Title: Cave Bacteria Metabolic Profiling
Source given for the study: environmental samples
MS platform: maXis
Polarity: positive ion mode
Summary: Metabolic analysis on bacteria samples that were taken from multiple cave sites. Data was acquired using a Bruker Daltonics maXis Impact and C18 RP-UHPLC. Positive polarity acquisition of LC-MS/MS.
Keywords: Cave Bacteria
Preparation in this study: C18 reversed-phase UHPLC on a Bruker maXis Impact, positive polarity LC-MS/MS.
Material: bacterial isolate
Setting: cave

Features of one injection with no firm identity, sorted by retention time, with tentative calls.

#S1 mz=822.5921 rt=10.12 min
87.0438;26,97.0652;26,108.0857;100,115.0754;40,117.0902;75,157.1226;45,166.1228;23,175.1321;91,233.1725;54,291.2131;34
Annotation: Low-mass fragments fit 87.0438 C4H7O2+.

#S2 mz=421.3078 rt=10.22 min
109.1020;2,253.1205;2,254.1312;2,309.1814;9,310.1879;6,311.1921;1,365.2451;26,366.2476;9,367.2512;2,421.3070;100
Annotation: Tentative formulas, best first: C24H41N2O4+ (score 0.09, explains 68%). Mass differences fit C4H8 to 365.2451. Low-mass fragments fit 109.1020 C8H13+.

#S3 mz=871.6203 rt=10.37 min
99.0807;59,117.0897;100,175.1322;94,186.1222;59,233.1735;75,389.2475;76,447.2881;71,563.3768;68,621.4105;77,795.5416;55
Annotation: No annotation.

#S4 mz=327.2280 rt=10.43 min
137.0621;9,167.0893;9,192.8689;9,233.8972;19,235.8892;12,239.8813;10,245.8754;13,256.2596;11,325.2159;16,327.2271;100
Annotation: Best ion formula, uncertain: C20H32NaO2+. Another ion of the same compound would help confirm this.

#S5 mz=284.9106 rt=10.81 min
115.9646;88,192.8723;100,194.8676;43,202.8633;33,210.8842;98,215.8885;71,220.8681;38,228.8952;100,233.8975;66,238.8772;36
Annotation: Likely inorganic or metal-containing ion. (p = 0.80)

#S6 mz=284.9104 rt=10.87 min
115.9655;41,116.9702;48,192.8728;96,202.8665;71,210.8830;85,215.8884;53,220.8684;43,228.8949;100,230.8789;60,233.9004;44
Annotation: Likely inorganic or metal-containing ion. A better scan would help confirm this. (p = 0.78)

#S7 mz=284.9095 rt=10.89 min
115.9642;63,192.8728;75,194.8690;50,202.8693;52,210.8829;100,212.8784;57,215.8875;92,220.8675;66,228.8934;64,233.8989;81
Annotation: Likely inorganic or metal-containing ion. (p = 0.80)

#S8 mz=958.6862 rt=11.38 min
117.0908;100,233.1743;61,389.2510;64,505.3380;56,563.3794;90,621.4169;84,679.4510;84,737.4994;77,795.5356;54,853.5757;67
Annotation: Not annotated.
